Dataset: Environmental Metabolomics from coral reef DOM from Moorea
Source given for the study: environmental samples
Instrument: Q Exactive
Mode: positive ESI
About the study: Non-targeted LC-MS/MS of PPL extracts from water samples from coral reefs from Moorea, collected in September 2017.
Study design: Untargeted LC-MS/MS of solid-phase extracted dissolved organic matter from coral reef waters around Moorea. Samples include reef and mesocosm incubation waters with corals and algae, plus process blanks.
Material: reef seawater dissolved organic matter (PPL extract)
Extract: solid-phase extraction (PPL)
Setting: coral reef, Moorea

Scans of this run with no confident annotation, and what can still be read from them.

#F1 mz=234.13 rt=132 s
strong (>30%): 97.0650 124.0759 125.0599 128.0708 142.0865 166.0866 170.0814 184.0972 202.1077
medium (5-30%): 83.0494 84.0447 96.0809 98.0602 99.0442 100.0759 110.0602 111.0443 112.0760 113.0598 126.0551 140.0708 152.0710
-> By mass alone: 96.0809 C6H10N+.

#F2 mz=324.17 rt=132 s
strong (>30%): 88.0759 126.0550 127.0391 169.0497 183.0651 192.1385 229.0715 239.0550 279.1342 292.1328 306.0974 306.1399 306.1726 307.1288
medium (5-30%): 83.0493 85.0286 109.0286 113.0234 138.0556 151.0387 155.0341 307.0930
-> By mass alone: 138.0556 C7H8NO2+, 126.0550 C6H8NO2+, 113.0234 C5H5O3+, 109.0286 C6H5O2+, 88.0759 C4H10NO+, 85.0286 C4H5O2+, 83.0493 C5H7O+.

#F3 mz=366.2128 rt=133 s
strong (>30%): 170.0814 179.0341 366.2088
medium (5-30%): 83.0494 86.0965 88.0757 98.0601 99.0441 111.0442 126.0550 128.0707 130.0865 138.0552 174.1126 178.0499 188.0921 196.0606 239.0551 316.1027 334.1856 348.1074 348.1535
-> By mass alone: 138.0552 C7H8NO2+, 130.0865 C6H12NO2+, 128.0707 C6H10NO2+, 111.0442 C6H7O2+, 98.0601 C5H8NO+, 88.0757 C4H10NO+, 86.0965 C5H12N+, 83.0494 C5H7O+.

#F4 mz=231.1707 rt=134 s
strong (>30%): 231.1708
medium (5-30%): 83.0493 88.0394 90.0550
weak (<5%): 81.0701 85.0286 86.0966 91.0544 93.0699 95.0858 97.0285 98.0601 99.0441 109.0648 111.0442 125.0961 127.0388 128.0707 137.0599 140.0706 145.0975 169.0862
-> By mass alone: 145.0975 C6H13N2O2+, 128.0707 C6H10NO2+, 99.0441 C5H7O2+, 95.0858 C7H11+, 93.0699 C7H9+, 90.0550 C3H8NO2+, 88.0394 C3H6NO2+, 86.0966 C5H12N+, 85.0286 C4H5O2+, 83.0493 C5H7O+, 81.0701 C6H9+.

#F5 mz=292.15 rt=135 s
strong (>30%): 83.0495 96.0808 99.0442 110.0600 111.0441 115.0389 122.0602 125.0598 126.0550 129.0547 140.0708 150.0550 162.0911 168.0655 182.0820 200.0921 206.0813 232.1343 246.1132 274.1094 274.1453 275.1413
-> By mass alone: 140.0708 C7H10NO2+, 129.0547 C6H9O3+, 126.0550 C6H8NO2+, 125.0598 C7H9O2+, 115.0389 C5H7O3+, 99.0442 C5H7O2+, 96.0808 C6H10N+, 83.0495 C5H7O+.

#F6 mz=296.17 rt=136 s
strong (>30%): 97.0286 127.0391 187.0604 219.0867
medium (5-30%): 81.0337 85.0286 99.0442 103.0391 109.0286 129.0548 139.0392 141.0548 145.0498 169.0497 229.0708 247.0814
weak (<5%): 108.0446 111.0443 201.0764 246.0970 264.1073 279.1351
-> By mass alone: 109.0286 C6H5O2+, 103.0391 C4H7O3+, 97.0286 C5H5O2+, 85.0286 C4H5O2+, 81.0337 C5H5O+.

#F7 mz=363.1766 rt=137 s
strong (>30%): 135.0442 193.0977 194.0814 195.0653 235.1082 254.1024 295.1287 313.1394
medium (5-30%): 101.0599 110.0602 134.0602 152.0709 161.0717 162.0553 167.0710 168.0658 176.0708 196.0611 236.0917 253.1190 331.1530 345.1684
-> By mass alone: 168.0658 C8H10NO3+, 167.0710 C9H11O3+, 152.0709 C8H10NO2+, 110.0602 C6H8NO+, 101.0599 C5H9O2+.

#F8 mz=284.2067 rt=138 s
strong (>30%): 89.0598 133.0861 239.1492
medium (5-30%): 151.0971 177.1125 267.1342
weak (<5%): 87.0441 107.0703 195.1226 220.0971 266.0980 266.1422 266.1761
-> Not annotated.

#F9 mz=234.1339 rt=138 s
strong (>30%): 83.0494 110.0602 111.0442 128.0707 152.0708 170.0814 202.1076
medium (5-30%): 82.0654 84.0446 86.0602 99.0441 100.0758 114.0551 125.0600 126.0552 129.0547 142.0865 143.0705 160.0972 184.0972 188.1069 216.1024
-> By mass alone: 160.0972 C7H14NO3+, 143.0705 C7H11O3+, 142.0865 C7H12NO2+, 129.0547 C6H9O3+, 128.0707 C6H10NO2+, 114.0551 C5H8NO2+, 100.0758 C5H10NO+, 86.0602 C4H8NO+, 84.0446 C4H6NO+, 83.0494 C5H7O+, 82.0654 C5H8N+.

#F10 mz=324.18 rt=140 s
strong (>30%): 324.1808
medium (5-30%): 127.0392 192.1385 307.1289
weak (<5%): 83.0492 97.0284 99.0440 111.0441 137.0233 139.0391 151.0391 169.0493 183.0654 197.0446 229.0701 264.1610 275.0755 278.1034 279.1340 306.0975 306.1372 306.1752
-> By mass alone: 139.0391 C7H7O3+, 127.0392 C6H7O3+, 83.0492 C5H7O+.

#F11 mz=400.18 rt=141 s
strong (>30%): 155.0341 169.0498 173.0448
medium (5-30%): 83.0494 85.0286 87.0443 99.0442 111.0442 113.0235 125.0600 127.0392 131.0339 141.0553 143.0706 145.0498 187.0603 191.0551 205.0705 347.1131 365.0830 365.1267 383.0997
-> By mass alone: 143.0706 C7H11O3+, 141.0553 C7H9O3+, 127.0392 C6H7O3+, 125.0600 C7H9O2+, 113.0235 C5H5O3+, 111.0442 C6H7O2+, 99.0442 C5H7O2+, 87.0443 C4H7O2+, 85.0286 C4H5O2+, 83.0494 C5H7O+.

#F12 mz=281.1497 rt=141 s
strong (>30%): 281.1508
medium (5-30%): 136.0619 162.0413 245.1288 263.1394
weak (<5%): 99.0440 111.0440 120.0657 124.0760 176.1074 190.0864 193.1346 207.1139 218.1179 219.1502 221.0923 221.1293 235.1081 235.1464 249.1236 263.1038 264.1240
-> By mass alone: 136.0619 C5H6N5+, 124.0760 C7H10NO+, 120.0657 C4H10NO3+.

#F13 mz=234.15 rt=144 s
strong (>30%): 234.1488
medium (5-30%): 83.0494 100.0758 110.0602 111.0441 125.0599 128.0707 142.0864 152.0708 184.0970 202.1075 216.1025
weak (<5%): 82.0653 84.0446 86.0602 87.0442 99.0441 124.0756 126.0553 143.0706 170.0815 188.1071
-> By mass alone: 152.0708 C8H10NO2+, 142.0864 C7H12NO2+, 128.0707 C6H10NO2+, 126.0553 C6H8NO2+, 125.0599 C7H9O2+, 111.0441 C6H7O2+, 110.0602 C6H8NO+, 100.0758 C5H10NO+, 99.0441 C5H7O2+, 87.0442 C4H7O2+, 86.0602 C4H8NO+, 84.0446 C4H6NO+, 83.0494 C5H7O+, 82.0653 C5H8N+.

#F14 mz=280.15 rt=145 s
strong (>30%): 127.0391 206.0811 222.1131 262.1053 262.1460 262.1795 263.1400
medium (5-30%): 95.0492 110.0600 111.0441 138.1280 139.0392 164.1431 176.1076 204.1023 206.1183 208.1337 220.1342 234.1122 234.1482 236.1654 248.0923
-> By mass alone: 164.1431 C11H18N+, 138.1280 C9H16N+, 95.0492 C6H7O+.

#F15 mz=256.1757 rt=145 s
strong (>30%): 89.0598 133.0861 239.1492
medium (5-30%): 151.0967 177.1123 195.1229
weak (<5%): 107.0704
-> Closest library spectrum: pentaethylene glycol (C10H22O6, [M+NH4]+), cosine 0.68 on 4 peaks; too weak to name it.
